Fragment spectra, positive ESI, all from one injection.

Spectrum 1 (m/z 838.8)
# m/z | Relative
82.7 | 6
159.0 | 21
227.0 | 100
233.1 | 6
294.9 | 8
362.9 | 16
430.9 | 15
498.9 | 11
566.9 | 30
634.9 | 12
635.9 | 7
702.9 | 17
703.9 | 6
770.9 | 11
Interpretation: Probably not a sample metabolite as such: salt cluster ion, C12H8O20F6Na11+. This scan alone may not settle the call. (p = 0.51). Retention 503 s.

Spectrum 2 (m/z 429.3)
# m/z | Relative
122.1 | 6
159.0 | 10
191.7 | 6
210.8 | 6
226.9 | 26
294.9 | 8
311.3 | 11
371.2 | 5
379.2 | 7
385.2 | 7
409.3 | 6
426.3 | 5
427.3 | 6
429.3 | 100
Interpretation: Best ion formula, uncertain: C22H46NaO6+. Another ion of the same compound would help confirm this. Retention 414 s.

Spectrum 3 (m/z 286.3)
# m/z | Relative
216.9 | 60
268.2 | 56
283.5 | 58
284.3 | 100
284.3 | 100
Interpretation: Best ion formula, uncertain: C18H40NO+. This scan alone may not settle the call. Retention 446 s.

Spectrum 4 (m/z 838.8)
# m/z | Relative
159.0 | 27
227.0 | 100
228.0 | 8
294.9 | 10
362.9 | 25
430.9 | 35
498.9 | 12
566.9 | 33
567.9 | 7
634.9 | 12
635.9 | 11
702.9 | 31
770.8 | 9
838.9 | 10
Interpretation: Probably not a sample metabolite as such: salt cluster ion, C12H8O20F6Na11+. This scan alone may not settle the call. (p = 0.58). Retention 596 s.

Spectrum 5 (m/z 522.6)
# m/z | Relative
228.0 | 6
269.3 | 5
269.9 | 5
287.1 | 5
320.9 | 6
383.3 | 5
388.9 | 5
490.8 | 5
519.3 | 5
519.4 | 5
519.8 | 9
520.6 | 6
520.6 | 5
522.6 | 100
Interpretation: Best ion formula, uncertain: C36H76N+. This scan alone may not settle the call. Retention 455 s.

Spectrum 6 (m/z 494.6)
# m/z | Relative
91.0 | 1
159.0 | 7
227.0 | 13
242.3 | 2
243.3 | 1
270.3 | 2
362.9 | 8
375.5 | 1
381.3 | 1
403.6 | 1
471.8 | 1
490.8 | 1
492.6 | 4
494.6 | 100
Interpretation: Best ion formula, uncertain: C34H72N+. This scan alone may not settle the call. Retention 552 s.

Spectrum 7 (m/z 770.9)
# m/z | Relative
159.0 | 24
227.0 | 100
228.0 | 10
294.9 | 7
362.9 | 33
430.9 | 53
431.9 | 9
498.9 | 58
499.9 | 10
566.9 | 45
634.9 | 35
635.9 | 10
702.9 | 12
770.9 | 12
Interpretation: Probably not a sample metabolite as such: salt cluster ion, C11H7O18F6Na10+. This scan alone may not settle the call. (p = 0.83). Retention 547 s.

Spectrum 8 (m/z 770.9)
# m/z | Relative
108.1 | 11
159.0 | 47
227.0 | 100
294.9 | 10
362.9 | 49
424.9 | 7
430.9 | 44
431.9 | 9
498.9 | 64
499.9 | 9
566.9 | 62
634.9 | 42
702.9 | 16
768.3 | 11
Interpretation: Probably not a sample metabolite as such: salt cluster ion, C11H7O18F6Na10+. This scan alone may not settle the call. (p = 0.78). Retention 579 s.

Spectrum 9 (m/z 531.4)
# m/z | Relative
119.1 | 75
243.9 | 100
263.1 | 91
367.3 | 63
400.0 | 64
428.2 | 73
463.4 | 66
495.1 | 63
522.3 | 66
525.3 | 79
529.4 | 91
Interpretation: Best ion formula, uncertain: C27H56NaO8+. Another ion of the same compound would help confirm this. Retention 425 s.

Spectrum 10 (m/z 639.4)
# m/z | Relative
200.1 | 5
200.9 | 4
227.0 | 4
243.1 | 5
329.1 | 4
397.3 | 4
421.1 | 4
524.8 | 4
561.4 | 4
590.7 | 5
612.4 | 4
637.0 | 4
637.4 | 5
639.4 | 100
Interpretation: Best ion formula, uncertain: C33H60NaO10+. Another ion of the same compound would help confirm this. Retention 394 s.

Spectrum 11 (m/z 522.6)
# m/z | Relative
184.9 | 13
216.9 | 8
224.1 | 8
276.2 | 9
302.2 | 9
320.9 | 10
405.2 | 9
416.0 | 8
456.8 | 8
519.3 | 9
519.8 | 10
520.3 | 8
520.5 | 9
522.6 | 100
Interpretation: Best ion formula, uncertain: C36H76N+. This scan alone may not settle the call. Retention 451 s.

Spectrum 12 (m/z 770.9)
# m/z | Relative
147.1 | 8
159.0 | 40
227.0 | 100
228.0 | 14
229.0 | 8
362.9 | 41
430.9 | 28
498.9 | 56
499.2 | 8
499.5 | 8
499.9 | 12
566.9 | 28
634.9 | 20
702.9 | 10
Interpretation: Probably not a sample metabolite as such: salt cluster ion, C11H7O18F6Na10+. This scan alone may not settle the call. (p = 0.80). Retention 518 s.

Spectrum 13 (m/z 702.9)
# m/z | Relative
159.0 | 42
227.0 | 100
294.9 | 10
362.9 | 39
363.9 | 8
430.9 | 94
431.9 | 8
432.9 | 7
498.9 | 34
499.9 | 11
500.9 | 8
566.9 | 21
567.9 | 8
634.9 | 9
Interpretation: Probably not a sample metabolite as such: salt cluster ion, C10H6O16F6Na9+. This scan alone may not settle the call. (p = 0.78). Retention 596 s.

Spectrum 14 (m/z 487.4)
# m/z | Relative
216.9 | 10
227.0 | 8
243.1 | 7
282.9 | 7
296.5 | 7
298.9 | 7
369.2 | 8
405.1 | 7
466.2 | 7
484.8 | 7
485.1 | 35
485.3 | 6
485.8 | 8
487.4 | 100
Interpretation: Best ion formula, uncertain: C25H52NaO7+. Another ion of the same compound would help confirm this. Retention 421 s.

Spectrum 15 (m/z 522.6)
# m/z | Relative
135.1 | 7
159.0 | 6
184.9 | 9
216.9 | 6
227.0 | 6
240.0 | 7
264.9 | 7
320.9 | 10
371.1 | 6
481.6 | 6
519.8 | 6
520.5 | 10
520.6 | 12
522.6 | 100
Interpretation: Best ion formula, uncertain: C36H76N+. This scan alone may not settle the call. Retention 550 s.

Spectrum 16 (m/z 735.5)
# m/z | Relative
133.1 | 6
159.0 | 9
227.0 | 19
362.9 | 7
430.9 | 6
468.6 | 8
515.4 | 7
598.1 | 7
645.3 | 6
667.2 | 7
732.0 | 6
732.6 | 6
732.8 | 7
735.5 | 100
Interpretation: Ion formula C36H72NaO13+; adduct and structure open. Another ion of the same compound would help confirm this. Retention 432 s.

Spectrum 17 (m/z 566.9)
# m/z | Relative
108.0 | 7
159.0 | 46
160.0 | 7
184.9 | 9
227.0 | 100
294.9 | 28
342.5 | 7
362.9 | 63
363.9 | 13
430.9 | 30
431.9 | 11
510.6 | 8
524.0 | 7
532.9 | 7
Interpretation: Likely inorganic or metal-containing ion. This scan alone may not settle the call. (p = 0.59). Retention 506 s.

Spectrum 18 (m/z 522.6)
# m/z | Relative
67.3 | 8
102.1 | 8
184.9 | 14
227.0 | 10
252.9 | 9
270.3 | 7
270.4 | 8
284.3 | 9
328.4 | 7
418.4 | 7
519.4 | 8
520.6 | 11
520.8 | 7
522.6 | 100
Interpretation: Best ion formula, uncertain: C36H76N+. This scan alone may not settle the call. Retention 582 s.

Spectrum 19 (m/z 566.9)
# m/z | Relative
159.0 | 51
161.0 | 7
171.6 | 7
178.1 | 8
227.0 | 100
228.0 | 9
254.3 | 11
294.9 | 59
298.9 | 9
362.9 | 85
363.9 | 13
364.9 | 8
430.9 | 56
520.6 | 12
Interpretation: Likely inorganic or metal-containing ion. This scan alone may not settle the call. (p = 0.63). Retention 600 s.

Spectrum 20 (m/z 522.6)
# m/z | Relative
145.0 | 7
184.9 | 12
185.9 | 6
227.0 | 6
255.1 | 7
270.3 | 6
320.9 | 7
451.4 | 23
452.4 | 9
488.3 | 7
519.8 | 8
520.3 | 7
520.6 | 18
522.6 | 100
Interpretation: Best ion formula, uncertain: C36H76N+. This scan alone may not settle the call. Retention 487 s.

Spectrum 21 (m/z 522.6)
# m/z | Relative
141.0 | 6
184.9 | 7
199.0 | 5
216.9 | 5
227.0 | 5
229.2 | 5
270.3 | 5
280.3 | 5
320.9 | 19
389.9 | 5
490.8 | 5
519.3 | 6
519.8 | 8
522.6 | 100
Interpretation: Best ion formula, uncertain: C36H76N+. This scan alone may not settle the call. Retention 518 s.

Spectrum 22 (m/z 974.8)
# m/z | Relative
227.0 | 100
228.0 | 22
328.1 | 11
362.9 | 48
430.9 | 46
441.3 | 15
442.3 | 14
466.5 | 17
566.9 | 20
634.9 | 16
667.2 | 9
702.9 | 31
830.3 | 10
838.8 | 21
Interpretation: Best ion formula, uncertain: C63H108NO6+. This scan alone may not settle the call. Retention 522 s.

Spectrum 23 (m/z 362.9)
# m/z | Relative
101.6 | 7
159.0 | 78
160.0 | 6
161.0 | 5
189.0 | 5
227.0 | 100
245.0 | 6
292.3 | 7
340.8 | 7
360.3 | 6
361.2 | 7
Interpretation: Likely inorganic or metal-containing ion. This scan alone may not settle the call. (p = 0.68). Retention 495 s.

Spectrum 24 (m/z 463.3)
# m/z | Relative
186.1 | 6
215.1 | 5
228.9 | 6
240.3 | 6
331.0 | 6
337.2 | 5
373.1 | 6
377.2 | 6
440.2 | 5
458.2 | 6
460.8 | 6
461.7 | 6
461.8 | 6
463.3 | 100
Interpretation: Best ion formula, uncertain: C25H44NaO6+. Another ion of the same compound would help confirm this. Retention 397 s.

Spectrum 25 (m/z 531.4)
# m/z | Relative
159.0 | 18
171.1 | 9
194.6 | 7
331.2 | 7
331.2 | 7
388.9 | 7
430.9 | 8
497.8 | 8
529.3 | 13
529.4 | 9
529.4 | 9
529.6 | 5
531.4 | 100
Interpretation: Best ion formula, uncertain: C27H56NaO8+. Another ion of the same compound would help confirm this. Retention 421 s.

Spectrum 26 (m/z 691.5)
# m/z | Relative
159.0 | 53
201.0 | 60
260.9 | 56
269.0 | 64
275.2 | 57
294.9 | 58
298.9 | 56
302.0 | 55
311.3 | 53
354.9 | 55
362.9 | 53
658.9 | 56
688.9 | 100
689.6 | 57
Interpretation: Ion formula C37H63N4O8+; adduct and structure open. Another ion of the same compound would help confirm this. Retention 434 s.

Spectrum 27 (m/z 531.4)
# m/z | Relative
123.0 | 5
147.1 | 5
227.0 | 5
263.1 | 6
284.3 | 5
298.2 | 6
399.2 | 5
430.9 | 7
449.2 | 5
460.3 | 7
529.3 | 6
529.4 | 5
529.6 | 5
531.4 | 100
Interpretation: Best ion formula, uncertain: C27H56NaO8+. Another ion of the same compound would help confirm this. Retention 427 s.

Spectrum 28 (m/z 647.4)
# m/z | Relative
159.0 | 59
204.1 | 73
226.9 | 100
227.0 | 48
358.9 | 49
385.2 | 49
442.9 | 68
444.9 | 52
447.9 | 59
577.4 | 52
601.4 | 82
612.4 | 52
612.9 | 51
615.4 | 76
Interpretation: Ion formula C32H64NaO11+; adduct and structure open. Another ion of the same compound would help confirm this. Retention 435 s.

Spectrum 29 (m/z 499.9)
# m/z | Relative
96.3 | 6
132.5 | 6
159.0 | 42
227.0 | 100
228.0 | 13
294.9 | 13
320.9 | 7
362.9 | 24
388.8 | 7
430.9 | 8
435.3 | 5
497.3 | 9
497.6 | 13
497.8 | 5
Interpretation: Likely inorganic or metal-containing ion. This scan alone may not settle the call. (p = 0.55). Retention 558 s.

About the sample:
Source: Cyanobacteria
Mass spectrometer: maXis
Preparation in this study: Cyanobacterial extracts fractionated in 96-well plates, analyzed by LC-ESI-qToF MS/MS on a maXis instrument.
Method: LC-ESI-qToF MS/MS, maXis
Study: Cyanobacteria
